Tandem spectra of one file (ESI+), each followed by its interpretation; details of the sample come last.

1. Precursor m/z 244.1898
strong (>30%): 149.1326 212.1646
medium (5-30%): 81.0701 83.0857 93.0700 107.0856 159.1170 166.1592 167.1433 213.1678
Low-mass fragments fit 166.1592 C11H20N+, 83.0857 C6H11+, 81.0701 C6H9+. Retention time: 8.3 min.

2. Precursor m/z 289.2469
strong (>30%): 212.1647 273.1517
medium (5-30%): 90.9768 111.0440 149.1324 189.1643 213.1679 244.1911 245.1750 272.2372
Unassigned. Retention time: 8.3 min.

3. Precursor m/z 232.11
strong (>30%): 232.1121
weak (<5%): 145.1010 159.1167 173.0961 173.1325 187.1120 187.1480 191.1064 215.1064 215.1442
Low-mass fragments fit 159.1167 C12H15+. Retention time: 8.4 min.

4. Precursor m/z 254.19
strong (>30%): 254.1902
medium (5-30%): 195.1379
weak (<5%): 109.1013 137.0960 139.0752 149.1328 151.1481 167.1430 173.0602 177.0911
Low-mass fragments fit 149.1328 C11H17+, 109.1013 C8H13+. Retention time: 8.4 min.

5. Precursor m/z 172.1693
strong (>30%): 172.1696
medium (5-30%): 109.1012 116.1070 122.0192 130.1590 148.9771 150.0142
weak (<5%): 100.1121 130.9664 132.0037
Low-mass fragments fit 130.1590 C8H20N+, 100.1121 C6H14N+. Retention time: 8.4 min.

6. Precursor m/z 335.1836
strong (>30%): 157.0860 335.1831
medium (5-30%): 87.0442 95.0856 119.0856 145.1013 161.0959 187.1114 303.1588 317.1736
Low-mass fragments fit 145.1013 C11H13+, 119.0856 C9H11+, 95.0856 C7H11+, 87.0442 C4H7O2+. Retention time: 8.4 min.

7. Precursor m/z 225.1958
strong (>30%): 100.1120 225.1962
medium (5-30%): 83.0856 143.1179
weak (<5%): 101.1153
Low-mass fragments fit 100.1120 C6H14N+, 83.0856 C6H11+. Retention time: 8.4 min.

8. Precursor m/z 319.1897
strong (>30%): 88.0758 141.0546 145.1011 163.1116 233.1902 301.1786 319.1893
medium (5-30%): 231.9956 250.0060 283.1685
Low-mass fragments fit 145.1011 C11H13+, 88.0758 C4H10NO+. Retention time: 8.4 min.

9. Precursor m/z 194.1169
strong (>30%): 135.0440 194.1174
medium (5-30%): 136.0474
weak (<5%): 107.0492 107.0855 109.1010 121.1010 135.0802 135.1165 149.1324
Low-mass fragments fit 135.1165 C10H15+, 121.1010 C9H13+, 109.1010 C8H13+, 107.0855 C8H11+. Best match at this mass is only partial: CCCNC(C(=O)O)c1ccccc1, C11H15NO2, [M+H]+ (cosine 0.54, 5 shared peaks). Retention time: 8.5 min.

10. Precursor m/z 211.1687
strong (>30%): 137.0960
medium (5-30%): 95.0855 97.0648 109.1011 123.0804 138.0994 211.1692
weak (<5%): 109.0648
Low-mass fragments fit 109.1011 C8H13+, 95.0855 C7H11+. Retention time: 8.5 min.

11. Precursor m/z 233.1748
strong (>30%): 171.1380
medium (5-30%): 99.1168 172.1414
Low-mass fragments fit 99.1168 C7H15+. Retention time: 8.5 min.

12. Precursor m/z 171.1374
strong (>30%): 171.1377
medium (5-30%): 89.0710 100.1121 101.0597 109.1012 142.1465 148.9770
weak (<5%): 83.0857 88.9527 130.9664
Low-mass fragments fit 109.1012 C8H13+, 100.1121 C6H14N+, 83.0857 C6H11+. Retention time: 8.5 min.

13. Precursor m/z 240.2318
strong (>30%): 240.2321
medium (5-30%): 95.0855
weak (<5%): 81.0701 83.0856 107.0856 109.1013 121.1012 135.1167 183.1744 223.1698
Low-mass fragments fit 109.1013 C8H13+, 95.0855 C7H11+, 83.0856 C6H11+, 81.0701 C6H9+. Retention time: 8.5 min.

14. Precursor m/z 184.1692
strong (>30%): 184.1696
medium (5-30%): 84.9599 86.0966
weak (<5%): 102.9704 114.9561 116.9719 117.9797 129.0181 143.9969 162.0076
Low-mass fragments fit 86.0966 C5H12N+. Retention time: 8.5 min.

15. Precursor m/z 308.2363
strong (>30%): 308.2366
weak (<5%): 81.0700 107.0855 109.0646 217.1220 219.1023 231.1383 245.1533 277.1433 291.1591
Low-mass fragments fit 107.0855 C8H11+, 81.0700 C6H9+. Retention time: 8.6 min.

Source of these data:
Source given for the study: environmental samples
MS platform: Q Exactive
Preparation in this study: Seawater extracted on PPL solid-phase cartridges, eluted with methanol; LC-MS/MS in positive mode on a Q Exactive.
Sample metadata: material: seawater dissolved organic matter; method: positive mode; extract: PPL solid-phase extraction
Data set: Marine DOM Hawaii K-Bay Survey
MassIVE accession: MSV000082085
